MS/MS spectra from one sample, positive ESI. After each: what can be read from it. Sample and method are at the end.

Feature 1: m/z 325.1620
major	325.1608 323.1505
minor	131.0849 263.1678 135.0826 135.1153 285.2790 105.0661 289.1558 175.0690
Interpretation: Best ion formula, uncertain: C15H26NaO6+. A better scan would help confirm this. Retention time: 2.7 min.

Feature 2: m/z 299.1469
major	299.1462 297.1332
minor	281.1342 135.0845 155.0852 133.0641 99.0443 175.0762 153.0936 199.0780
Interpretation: Best ion formula, uncertain: C13H24NaO6+. A better scan would help confirm this. Retention time: 2.4 min.

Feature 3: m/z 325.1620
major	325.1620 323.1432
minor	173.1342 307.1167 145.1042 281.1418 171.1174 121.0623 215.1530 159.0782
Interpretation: Best ion formula, uncertain: C15H26NaO6+. A better scan would help confirm this. Retention time: 2.7 min.

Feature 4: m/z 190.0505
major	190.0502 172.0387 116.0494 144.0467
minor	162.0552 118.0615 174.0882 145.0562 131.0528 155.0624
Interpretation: C10H8NO3+; most likely C10H7NO3 as [M+H]+. No structure assigned. Retention time: 3.0 min.

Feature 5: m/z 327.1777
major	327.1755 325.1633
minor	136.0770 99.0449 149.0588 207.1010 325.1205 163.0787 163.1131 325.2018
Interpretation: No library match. Formula: undetermined. Retention time: 2.6 min.

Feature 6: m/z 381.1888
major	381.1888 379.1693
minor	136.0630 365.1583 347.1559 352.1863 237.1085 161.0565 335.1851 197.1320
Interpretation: Best ion formula, uncertain: C18H30NaO7+. A better scan would help confirm this. Retention time: 2.9 min.

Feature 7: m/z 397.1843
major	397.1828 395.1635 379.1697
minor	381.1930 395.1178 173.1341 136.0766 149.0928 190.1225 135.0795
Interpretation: Best ion formula, uncertain: C18H30NaO8+. A better scan would help confirm this. Retention time: 3.0 min.

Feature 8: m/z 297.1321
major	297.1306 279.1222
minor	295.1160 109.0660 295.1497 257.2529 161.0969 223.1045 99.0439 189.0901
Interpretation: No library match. Formula: undetermined. Precursor loses H2O to 279.1222. Retention time: 2.5 min.

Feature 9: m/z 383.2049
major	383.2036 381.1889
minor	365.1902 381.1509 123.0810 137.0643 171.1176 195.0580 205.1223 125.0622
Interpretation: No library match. Formula: undetermined. By mass alone: 171.1176 C13H15+, 123.0810 C8H11O+. Retention time: 3.0 min.

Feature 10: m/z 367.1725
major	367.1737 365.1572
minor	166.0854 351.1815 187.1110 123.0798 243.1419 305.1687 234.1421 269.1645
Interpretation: Best ion formula, uncertain: C17H28NaO7+. A better scan would help confirm this. Retention time: 3.0 min.

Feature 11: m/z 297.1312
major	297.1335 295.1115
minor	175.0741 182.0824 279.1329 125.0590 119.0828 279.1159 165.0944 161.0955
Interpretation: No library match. Formula: undetermined. Retention time: 2.5 min.

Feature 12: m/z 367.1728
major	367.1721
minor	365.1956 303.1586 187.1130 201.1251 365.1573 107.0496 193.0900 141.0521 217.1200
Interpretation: Best ion formula, uncertain: C17H28NaO7+. A better scan would help confirm this. Retention time: 3.0 min.

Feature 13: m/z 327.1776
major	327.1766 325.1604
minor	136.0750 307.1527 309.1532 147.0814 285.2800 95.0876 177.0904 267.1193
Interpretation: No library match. Formula: undetermined. Retention time: 2.6 min.

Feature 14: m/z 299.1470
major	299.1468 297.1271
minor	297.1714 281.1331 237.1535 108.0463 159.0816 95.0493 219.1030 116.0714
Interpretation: Best ion formula, uncertain: C13H24NaO6+. A better scan would help confirm this. Retention time: 2.4 min.

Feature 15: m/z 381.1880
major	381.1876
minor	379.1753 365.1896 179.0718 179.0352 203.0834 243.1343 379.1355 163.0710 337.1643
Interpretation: Best ion formula, uncertain: C18H30NaO7+. A better scan would help confirm this. Retention time: 3.0 min.

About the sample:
Sample origin: Atta texana
MS platform: maXis
Study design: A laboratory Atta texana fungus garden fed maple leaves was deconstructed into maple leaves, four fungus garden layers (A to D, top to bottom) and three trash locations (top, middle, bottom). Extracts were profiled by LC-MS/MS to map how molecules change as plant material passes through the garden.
Sample metadata: setting: fungus garden layer C; material: fungus garden; extract: dichloromethane-methanol (2:1); method: C18 reversed phase LC, maXis Q-TOF, ESI positive
Dataset: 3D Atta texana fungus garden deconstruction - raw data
